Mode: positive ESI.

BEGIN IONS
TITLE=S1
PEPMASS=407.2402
67.0550 2 C5H7+
79.0547 1 C6H7+
81.0705 1 C6H9+
91.0548 1 C7H7+
93.0704 1 C7H9+
95.0495 1 C6H7O+
105.0702 3 C8H9+
119.0858 1 C9H11+
145.1002 2
407.2396 100 C21H36NaO6+ (precursor)
END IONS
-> Best ion formula, uncertain: C21H36NaO6+. Estimated probability 0.69. Collision energy 27.5.

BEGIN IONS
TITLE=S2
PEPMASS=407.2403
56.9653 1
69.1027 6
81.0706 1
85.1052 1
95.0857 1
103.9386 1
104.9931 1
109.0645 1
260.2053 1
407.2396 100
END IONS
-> Small ions: 95.0857 C7H11+, 81.0706 C6H9+. Collision energy 27.5.

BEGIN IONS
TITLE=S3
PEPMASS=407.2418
57.0707 19 C4H9+
69.0342 37 C4H5O+
81.0705 17 C6H9+
93.0703 18 C7H9+
97.0288 47 C5H5O2+
105.0701 16 C8H9+
115.0390 30 C5H7O3+
275.2003 64 C18H27O2+
376.2584 63
407.2415 100 C23H35O6+ (precursor)
END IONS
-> Best ion formula, uncertain: C23H35O6+. Estimated probability 0.61. Collision energy 27.5.

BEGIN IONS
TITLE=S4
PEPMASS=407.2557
57.0343 4
57.0707 7 C4H9+
67.0551 3
71.0863 6 C5H11+
81.0706 5 C6H9+
83.0864 2
85.1016 3
95.0860 3
113.0001 90 CH6O4P+
169.0261 100 C4H10O5P+
END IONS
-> Ion C20H40O6P+, likely [M+H]+ of C20H39O6P; structure open. Estimated probability 0.81. Collision energy 27.5.
Chance of each structure: CCCCCCCCCCCCCCCC(=O)OCC1COP(=O)(OC)O1 as [M+H]+ (in silico): 0.16 | CCCCCCCCCCCCCCCC(=O)OCC(O)COP(=O)(O)OC as [M+H-H2O]+: 0.09 | something else: 0.75

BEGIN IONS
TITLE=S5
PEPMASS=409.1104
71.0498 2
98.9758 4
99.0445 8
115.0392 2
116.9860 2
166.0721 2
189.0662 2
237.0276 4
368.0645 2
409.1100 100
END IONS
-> Small ions: 115.0392 C5H7O3+, 99.0445 C5H7O2+, 71.0498 C4H7O+. Collision energy 27.5.

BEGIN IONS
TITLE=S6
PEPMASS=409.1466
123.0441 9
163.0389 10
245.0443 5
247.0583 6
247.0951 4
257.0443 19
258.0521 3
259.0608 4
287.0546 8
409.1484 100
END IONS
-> Mass differences fit C6H10O5 to 247.0951. Small ions: 123.0441 C7H7O2+. Collision energy 27.5.

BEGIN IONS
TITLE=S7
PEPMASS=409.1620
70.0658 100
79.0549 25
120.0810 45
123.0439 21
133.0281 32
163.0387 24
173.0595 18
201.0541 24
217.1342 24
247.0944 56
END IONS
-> Small ions: 120.0810 C8H10N+, 79.0549 C6H7+, 70.0658 C4H8N+. Commonly read as 120.0810 (phenylalanine immonium), 70.0658 (proline immonium), though other structures fit. Collision energy 27.5.

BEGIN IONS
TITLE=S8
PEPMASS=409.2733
91.0547 36 C7H7+
93.0703 45 C7H9+
95.0496 52 C6H7O+
105.0702 100 C8H9+
119.0856 60 C9H11+
145.1010 32 C11H13+
147.1166 32 C11H15+
165.0909 36 C10H13O2+
221.1533 67 C14H21O2+
409.2727 35 C27H37O3+ (precursor)
END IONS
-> Ion C27H37O3+, likely [M+H]+ of C27H36O3; structure open. Estimated probability 0.81. Collision energy 27.5.
Chance of each structure for C27H36O3 [M+H]+: Apo-10'-violaxanthal, CC(C=CC=O)=CC=CC=C(C)C=CC=C(C)C=CC12OC1(C)CC(O)CC2(C)C: 0.23 | CC(C=CC=O)=CC=CC=C(C)C=CC=C(C)C1C=C2C(C)(C)CC(O)CC2(C)O1 (in silico): 0.05 | CC(=O)CCCC(C)(C)C(=O)C=CC(C)=CC=CC(C)=CC=CC=C(C)C=CC=O: 0.03 | something else: 0.69

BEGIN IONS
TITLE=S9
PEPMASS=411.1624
249.1096 100 C12H18NaO4+
250.1133 3
411.1586 37 C18H28NaO9+ (precursor)
END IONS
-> Best ion formula, uncertain: C18H28NaO9+. Estimated probability 0.89. Collision energy 27.5.

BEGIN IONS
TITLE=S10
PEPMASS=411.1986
73.0290 1 C3H5O2+
85.0290 1 C4H5O2+
203.0528 2 C6H12NaO6+
411.1982 100 C19H32NaO8+ (precursor)
END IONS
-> Best ion formula, uncertain: C19H32NaO8+. Estimated probability 0.85. Collision energy 27.5.
Chance of each structure for C19H32O8 [M+Na]+: Dihydroroseoside, CC(C=CC1(O)C(C)CC(=O)CC1(C)C)OC1OC(CO)C(O)C(O)C1O: 0.30 | Rehmaionoside C, CC(=O)C=CC1(O)C(C)(C)CCCC1(C)OC1OC(CO)C(O)C(O)C1O: 0.04 | CC1=C(C)C(C)(C=CC(C)OC2OC(CO)C(O)C(O)C2O)CC(O)C1O: 0.03 | something else: 0.63

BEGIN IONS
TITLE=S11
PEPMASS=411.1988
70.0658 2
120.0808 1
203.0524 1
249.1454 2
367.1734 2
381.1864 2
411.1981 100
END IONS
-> Mass differences fit C6H10O5 to 249.1454. Small ions: 120.0808 C8H10N+, 70.0658 C4H8N+. Commonly read as 120.0808 (phenylalanine immonium), 70.0658 (proline immonium), though other structures fit. Candidate ion formulas, none certain: C17H35N2O5S2+ (100% of fragment height). Collision energy 27.5.

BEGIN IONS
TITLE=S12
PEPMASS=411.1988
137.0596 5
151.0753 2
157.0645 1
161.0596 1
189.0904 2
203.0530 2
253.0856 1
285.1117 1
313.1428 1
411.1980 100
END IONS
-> Candidate ion formulas, none certain: C19H32NaO8+ (91% of fragment height). Collision energy 27.5.

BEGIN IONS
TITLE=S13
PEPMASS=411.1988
79.0546 1 C6H7+
81.0706 1 C6H9+
93.0701 1 C7H9+
95.0494 1 C6H7O+
107.0856 1 C8H11+
135.1165 2 C10H15+
203.0523 2 C6H12NaO6+
239.1132 1 C9H19O7+
249.1463 1 C13H22NaO3+
411.1982 100 C19H32NaO8+ (precursor)
END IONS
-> Best ion formula, uncertain: C19H32NaO8+. Estimated probability 0.85. Collision energy 27.5.
Chance of each structure for C19H32O8 [M+Na]+: Phlomuroside, CC(C=CC12OC1(C)CC(O)CC2(C)C)OC1OC(CO)C(O)C(O)C1O: 0.14 | Ascleposide E, CC(=O)CCC1C2(C)COC1(C)CC(OC1OC(CO)C(O)C(O)C1O)C2: 0.05 | CC1=C(C=CC(C)O)C(C)(C)CC(OC2OC(CO)C(O)C(O)C2O)C1O: 0.04 | something else: 0.77

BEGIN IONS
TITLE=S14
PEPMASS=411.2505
57.0706 87 C4H9+
78.0605 48
81.0706 80 C6H9+
86.9005 44
89.0603 100 C4H9O2+
95.0856 58 C7H11+
133.0863 54 C6H13O3+
294.7206 50
339.2155 55
345.2165 51
END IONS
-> A weak lead: LPA 16:0, C19H39O7P, [M+H]+. Estimated probability 0.60. Collision energy 27.5.

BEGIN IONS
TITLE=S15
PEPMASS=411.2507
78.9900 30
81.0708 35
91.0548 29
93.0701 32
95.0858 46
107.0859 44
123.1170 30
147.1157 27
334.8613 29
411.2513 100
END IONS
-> Best ion formula, uncertain: C24H36NaO4+. Collision energy 27.5.

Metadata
Source given for the study: Clematis chinensis
Instrument: Q Exactive
Title: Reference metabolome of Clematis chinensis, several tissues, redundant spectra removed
